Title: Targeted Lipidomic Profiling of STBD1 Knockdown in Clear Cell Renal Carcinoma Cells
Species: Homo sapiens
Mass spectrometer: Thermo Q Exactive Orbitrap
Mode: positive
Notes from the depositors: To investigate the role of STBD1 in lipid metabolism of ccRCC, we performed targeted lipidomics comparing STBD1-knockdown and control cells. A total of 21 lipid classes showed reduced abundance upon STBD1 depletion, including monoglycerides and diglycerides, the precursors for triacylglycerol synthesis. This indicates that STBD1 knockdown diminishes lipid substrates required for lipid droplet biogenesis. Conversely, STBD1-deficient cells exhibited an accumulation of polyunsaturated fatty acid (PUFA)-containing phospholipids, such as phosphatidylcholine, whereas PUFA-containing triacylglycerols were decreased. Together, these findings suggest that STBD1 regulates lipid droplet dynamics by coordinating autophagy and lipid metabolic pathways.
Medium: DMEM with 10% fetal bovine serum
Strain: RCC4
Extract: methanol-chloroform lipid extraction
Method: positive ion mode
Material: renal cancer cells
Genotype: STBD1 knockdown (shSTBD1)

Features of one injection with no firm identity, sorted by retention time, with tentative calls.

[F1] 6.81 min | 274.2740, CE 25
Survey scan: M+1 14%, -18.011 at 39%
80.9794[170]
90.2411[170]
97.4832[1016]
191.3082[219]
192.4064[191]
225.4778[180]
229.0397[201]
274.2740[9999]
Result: Composition C16H36NO2+; not identified further. This scan alone may not settle the call.

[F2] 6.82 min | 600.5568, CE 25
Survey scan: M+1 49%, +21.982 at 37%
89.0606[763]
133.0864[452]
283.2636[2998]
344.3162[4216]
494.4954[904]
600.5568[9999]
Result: Peaks explained: 494.4954 C32H64NO2+, 283.2636 C18H35O2+. Best ion formula, uncertain: C36H74NO5+.

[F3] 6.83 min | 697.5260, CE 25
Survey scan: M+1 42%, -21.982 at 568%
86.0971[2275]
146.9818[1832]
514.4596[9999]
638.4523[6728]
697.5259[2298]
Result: Composition C37H75N2NaO6P+; not identified further.

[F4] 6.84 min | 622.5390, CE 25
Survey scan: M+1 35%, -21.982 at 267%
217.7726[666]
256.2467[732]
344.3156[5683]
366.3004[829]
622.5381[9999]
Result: Best ion formula, uncertain: C36H73NNaO5+. Another ion of the same compound would help confirm this.

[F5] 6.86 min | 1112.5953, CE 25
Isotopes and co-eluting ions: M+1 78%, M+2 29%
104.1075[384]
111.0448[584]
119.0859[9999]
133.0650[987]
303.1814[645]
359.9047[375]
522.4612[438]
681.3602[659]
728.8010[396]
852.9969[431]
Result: Low-mass fragments fit 119.0859 C9H11+, 111.0448 C6H7O2+.

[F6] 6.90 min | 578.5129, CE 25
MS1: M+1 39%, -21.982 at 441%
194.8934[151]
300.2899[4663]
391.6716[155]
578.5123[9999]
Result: Best ion formula, uncertain: C34H69NNaO4+. Another ion of the same compound would help confirm this.

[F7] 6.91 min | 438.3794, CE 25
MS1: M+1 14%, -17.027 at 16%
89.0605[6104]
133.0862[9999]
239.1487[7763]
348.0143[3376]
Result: Best ion formula, uncertain: C23H52NO6+.
Chance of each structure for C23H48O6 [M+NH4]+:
- 2-[2-[2-[2-(2-tridecoxyethoxy)ethoxy]ethoxy]ethoxy]ethanol, CCCCCCCCCCCCCOCCOCCOCCOCCOCCO (0.19)
- CCCCCCCCCC(CCC)OCCOCCOCCOCCOCCO (0.04)
- other (0.77)

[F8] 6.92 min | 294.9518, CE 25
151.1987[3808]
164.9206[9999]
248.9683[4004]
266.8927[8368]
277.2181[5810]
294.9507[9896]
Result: Reads as inorganic or metal-containing ion. The spectrum may be mixed.
